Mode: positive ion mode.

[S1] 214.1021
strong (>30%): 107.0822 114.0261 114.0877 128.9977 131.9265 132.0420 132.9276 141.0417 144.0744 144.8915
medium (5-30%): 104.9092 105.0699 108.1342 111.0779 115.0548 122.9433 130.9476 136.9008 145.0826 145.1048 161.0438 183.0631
Fragments with one fitting formula: 105.0699 C8H9+. No confident formula. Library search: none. RT 2.6 min.

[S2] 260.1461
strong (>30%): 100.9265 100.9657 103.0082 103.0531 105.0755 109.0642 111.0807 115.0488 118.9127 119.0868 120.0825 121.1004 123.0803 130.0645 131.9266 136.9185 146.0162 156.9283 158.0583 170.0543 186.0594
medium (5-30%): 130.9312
Fragments with one fitting formula: 130.0645 C9H8N+, 121.1004 C9H13+. No confident formula. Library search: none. RT 2.6 min.

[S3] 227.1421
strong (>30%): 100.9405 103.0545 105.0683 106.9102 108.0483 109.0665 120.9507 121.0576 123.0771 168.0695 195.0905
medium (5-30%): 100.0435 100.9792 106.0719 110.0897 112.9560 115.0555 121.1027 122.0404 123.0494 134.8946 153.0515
Losses from the precursor: C3H9N to 168.0695. Fragments with one fitting formula: 103.0545 C8H7+. No confident formula. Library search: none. RT 2.7 min.

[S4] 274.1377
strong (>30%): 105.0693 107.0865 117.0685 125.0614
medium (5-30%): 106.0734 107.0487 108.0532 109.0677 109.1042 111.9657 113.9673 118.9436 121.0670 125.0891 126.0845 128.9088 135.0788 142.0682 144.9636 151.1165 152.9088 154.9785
Fragments with one fitting formula: 105.0693 C8H9+. No confident formula. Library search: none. RT 2.7 min.

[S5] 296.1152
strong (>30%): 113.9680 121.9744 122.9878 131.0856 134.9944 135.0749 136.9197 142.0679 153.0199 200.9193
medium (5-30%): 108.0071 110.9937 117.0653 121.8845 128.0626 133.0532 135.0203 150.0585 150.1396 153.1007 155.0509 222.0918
Losses from the precursor: C6H10O4 to 150.0585. Fragments with one fitting formula: 131.0856 C10H11+, 117.0653 C4H9N2O2+. No confident formula. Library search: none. RT 2.7 min.

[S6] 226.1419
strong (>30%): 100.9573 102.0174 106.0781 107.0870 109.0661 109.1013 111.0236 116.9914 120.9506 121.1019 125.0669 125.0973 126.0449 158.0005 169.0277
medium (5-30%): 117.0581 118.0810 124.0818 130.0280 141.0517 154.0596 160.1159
Fragments with one fitting formula: 109.1013 C8H13+. No confident formula. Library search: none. RT 2.8 min.

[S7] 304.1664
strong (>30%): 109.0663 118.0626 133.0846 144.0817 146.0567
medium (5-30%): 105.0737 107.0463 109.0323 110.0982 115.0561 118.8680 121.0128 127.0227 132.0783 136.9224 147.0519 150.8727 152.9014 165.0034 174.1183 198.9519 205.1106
Fragments with one fitting formula: 144.0817 C10H10N+. No confident formula. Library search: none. RT 2.9 min.

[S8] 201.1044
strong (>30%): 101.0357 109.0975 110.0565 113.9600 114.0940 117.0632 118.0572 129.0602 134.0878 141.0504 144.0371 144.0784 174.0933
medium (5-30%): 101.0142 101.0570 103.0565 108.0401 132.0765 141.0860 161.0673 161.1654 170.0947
Losses from the precursor: HCN to 174.0933. No confident formula. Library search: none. RT 2.9 min.

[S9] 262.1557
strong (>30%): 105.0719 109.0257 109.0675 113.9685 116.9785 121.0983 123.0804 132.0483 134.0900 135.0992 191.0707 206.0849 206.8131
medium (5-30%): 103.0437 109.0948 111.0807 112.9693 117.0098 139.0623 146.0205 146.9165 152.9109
Fragments with one fitting formula: 111.0807 C7H11O+. No confident formula. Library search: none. RT 3.0 min.

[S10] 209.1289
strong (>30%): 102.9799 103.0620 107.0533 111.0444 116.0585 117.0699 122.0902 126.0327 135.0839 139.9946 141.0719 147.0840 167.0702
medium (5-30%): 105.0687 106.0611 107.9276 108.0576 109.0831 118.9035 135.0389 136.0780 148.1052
Best ion formula, uncertain: C11H17N2O2+. Some main peaks are unassigned, so the spectrum may be mixed. RT 3.0 min.

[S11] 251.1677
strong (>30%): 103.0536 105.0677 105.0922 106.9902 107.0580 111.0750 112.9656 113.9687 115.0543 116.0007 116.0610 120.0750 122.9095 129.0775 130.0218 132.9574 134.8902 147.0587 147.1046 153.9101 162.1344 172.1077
No confident formula. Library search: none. RT 3.0 min.

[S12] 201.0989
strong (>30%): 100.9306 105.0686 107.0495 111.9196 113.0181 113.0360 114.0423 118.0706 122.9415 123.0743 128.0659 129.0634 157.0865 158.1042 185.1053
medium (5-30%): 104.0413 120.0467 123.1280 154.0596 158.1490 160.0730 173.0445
Fragments with one fitting formula: 157.0865 C8H13O3+, 107.0495 C7H7O+. No confident formula. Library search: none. RT 3.1 min.

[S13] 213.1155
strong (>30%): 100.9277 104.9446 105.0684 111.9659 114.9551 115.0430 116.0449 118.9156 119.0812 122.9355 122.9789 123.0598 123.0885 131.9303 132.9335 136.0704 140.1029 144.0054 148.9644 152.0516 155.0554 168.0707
No confident formula. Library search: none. RT 3.1 min.

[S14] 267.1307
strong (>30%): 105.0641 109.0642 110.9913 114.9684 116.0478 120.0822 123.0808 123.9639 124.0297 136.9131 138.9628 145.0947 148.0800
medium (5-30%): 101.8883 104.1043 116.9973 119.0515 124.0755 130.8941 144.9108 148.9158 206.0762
No confident formula. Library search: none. RT 3.3 min.

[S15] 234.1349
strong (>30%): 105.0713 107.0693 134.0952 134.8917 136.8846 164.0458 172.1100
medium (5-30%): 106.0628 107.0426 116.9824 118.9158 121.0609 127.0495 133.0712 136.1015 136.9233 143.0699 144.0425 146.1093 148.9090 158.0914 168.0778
No confident formula. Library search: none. RT 3.4 min.

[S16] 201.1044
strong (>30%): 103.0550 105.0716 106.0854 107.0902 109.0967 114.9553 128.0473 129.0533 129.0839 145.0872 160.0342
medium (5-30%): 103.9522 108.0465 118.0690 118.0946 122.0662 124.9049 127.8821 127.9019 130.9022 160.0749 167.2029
Fragments with one fitting formula: 103.0550 C8H7+. No confident formula. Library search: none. RT 3.5 min.

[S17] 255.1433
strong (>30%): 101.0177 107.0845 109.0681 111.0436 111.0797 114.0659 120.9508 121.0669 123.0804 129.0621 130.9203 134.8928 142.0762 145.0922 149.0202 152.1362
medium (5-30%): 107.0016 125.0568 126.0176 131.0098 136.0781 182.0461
Fragments with one fitting formula: 114.0659 C4H8N3O+. No confident formula. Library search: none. RT 3.5 min.

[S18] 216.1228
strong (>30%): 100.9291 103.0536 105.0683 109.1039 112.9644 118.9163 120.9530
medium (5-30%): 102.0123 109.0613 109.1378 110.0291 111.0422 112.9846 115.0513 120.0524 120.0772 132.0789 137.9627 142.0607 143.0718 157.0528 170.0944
Fragments with one fitting formula: 142.0607 C5H8N3O2+. No confident formula. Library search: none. RT 3.8 min.

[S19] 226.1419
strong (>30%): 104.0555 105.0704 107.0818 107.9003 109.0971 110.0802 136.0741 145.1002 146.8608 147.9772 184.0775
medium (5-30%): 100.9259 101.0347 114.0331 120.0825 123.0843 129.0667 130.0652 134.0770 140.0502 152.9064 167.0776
Fragments with one fitting formula: 107.0818 C3H11N2O2+. No confident formula. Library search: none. RT 3.8 min.

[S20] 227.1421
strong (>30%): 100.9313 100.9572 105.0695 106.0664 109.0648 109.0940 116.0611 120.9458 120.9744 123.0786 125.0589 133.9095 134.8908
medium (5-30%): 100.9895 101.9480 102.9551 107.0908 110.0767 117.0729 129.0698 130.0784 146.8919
Fragments with one fitting formula: 129.0698 C10H9+, 105.0695 C8H9+. No confident formula. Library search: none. RT 4.0 min.

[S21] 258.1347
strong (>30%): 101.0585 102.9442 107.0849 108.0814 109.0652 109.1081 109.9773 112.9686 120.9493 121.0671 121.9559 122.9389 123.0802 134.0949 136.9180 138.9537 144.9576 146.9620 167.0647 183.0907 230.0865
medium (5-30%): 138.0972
Fragments with one fitting formula: 109.0652 C7H9O+, 108.0814 C7H10N+, 107.0849 C8H11+. No confident formula. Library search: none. RT 4.0 min.

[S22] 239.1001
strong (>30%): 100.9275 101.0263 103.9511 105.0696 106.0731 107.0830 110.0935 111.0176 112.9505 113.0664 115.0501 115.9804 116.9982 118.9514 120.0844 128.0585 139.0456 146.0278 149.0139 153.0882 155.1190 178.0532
Fragments with one fitting formula: 115.0501 C4H7N2O2+. No confident formula. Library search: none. RT 4.0 min.

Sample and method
Listed for the study as a whole: rat, mouse
MS platform: 6530 QTOF/MS
Preparation in this study: Plasma samples from orally dosed animals analysed by LC-MS/MS on an Agilent 6530 QTOF.
Material: plasma
Dataset: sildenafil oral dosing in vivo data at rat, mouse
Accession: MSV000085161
